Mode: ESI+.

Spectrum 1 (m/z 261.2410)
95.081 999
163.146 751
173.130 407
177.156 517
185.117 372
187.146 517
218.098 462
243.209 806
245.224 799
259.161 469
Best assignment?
Tentative composition C15H33O3+. This scan alone may not settle the call. Eluted at 7.4 min.

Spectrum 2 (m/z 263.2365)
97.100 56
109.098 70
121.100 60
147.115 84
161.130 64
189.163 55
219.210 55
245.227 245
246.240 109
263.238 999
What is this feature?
The ion is C18H31O+. May be an in-source fragment. Eluted at 7.5 min.

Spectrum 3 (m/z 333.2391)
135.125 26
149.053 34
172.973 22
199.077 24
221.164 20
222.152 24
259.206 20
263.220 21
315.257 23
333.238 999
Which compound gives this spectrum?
The ion is C19H34NaO3+. Another ion of the same compound would help confirm this. Eluted at 7.3 min.

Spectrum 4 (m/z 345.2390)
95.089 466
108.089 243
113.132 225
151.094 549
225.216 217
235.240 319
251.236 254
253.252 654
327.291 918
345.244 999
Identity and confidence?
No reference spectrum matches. No formula scored well. Small ions: 113.132 C8H17+. Eluted at 7.4 min.

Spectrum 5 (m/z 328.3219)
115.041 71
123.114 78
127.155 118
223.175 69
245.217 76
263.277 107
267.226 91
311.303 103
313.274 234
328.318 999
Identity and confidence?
Tentative composition C20H42NO2+. Eluted at 7.5 min.

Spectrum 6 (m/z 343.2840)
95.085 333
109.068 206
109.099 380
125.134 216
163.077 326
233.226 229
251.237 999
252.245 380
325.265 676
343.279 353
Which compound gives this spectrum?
Tentative composition C20H39O4+. Eluted at 7.1 min.

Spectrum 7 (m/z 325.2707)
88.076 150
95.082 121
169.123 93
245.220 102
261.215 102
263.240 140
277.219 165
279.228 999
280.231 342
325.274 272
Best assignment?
The ion is C20H37O3+. This scan alone may not settle the call. Much of the strong signal is not assigned to this ion. Eluted at 7.6 min.

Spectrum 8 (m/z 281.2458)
95.084 186 C7H11+
97.099 498
111.116 227 C8H15+
123.115 205
125.132 224 C9H17+
179.141 370 C12H19O+
245.224 540 C18H29+
263.237 999 C18H31O+
264.240 303
281.249 305 C18H33O2+ (precursor)
What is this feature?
Ion C18H33O2+, likely [M+H]+ of C18H32O2; structure open. Estimated probability 0.82. Eluted at 7.4 min.

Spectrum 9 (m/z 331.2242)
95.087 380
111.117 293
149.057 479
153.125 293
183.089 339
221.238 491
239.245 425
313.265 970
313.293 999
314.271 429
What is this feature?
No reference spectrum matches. No formula scored well. Small ions: 111.117 C8H15+. Eluted at 7.1 min.

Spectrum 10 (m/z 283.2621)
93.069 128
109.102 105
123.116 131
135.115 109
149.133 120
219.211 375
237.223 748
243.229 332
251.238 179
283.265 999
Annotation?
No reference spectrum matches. No formula scored well. Precursor loses CH4O to 251.238. Small ions: 109.102 C8H13+. Eluted at 7.2 min.

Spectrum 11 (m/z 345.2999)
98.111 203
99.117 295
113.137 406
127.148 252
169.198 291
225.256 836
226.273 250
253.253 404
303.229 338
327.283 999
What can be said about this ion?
Tentative composition C20H41O4+. Eluted at 7.5 min.

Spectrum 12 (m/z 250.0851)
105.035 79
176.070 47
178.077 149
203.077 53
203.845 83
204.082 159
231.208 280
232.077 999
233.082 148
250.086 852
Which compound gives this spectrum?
Tentative composition C16H12NO2+. This scan alone may not settle the call. Eluted at 7.4 min.

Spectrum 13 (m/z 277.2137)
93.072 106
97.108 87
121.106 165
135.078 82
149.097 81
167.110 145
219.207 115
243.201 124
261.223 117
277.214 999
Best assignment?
Tentative composition C16H30NaO2+. This scan alone may not settle the call. Eluted at 7.2 min.

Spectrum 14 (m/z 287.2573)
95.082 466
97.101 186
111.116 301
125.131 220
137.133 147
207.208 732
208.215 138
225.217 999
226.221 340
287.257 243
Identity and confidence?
Tentative composition C17H35O3+. Much of the strong signal is not assigned to this ion. Eluted at 7.3 min.

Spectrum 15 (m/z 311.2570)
95.084 150 C7H11+
121.100 115 C9H13+
133.101 122 C10H13+
161.096 702 C11H13O+
169.120 165
265.212 210
277.220 193
279.232 999 C18H31O2+
309.248 119
311.257 315 C19H35O3+ (precursor)
Identity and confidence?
Tentative composition C19H35O3+. Estimated probability 0.83. Eluted at 7.3 min.

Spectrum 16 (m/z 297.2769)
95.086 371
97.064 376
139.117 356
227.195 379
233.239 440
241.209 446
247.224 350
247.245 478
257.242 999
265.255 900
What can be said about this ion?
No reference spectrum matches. No formula scored well. Small ions: 95.086 C7H11+. Eluted at 7.5 min.

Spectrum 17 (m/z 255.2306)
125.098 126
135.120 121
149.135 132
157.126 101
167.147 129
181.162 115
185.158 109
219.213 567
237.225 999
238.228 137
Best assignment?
The ion is C16H31O2+. Much of the strong signal is not assigned to this ion. Eluted at 7.2 min.

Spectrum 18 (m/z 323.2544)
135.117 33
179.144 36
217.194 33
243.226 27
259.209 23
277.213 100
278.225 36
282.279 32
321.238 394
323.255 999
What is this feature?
The ion is C20H35O3+. This scan alone may not settle the call. Eluted at 7.3 min.

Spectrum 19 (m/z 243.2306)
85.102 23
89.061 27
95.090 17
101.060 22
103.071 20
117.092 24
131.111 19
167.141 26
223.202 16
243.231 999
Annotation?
Tentative composition C15H31O2+. Eluted at 7.3 min.

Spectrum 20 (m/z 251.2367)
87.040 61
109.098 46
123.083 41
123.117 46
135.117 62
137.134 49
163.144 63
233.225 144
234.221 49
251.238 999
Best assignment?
The ion is C17H31O+. May be an in-source fragment. Eluted at 7.5 min.

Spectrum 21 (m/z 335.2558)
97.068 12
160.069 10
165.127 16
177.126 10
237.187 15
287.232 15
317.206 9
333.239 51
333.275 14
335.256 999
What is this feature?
Tentative composition C21H35O3+. This scan alone may not settle the call. Eluted at 7.5 min.

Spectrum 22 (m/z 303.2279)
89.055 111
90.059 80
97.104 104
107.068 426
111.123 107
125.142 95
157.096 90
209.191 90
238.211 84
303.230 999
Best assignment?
The ion is C18H32NaO2+. Another ion of the same compound would help confirm this. Eluted at 7.5 min.

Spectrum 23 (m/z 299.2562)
93.070 66 C7H9+
95.086 77 C7H11+
111.116 67 C8H15+
121.100 109 C9H13+
135.116 103 C10H15+
219.208 264
237.219 999 C16H29O+
238.222 170
271.224 154 C16H31O3+
299.255 373 C18H35O3+ (precursor)
What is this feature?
A weak lead: FA 16:1 ester of ethylene glycol, C18H34O3, [M+H]+. Estimated probability 0.50. Eluted at 7.3 min.

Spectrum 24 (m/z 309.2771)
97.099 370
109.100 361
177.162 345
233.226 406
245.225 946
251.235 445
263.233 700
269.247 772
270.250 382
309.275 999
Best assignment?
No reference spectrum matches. No formula scored well. Eluted at 7.5 min.

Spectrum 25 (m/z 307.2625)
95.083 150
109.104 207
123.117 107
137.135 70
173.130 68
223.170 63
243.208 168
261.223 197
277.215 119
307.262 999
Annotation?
The ion is C20H35O2+. This scan alone may not settle the call. Eluted at 7.1 min.

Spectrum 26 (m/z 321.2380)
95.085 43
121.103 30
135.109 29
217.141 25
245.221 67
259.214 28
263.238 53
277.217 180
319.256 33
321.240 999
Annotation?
Tentative composition C18H34NaO3+. This scan alone may not settle the call. Eluted at 7.4 min.

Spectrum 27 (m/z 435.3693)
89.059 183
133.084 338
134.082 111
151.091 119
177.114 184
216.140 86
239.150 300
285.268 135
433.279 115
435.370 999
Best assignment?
Ion C24H51O6+, likely [M+H]+ of C24H50O6; structure open. Eluted at 7.4 min.

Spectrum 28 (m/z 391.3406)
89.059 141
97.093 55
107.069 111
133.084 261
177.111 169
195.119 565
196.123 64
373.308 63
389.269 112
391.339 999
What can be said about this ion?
The ion is C22H47O5+. This scan alone may not settle the call. Eluted at 7.4 min.

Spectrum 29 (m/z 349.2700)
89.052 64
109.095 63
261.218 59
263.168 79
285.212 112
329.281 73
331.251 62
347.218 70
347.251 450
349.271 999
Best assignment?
Tentative composition C20H38NaO3+. Another ion of the same compound would help confirm this. Eluted at 7.5 min.

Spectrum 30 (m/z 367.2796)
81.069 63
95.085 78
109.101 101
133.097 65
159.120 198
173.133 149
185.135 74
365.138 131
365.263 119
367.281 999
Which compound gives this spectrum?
Tentative composition C20H40NaO4+. Another ion of the same compound would help confirm this. Eluted at 7.5 min.

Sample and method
Sample origin: Homo sapiens
Mass spectrometer: maXis
Preparation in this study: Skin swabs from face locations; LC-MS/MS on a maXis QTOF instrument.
Treatment: no cleanser (washout, water only)
Material: facial skin swab
Time: end of washout, week 4
Study: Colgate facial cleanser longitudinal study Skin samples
Keywords: Facial cleanser, skin, temporal
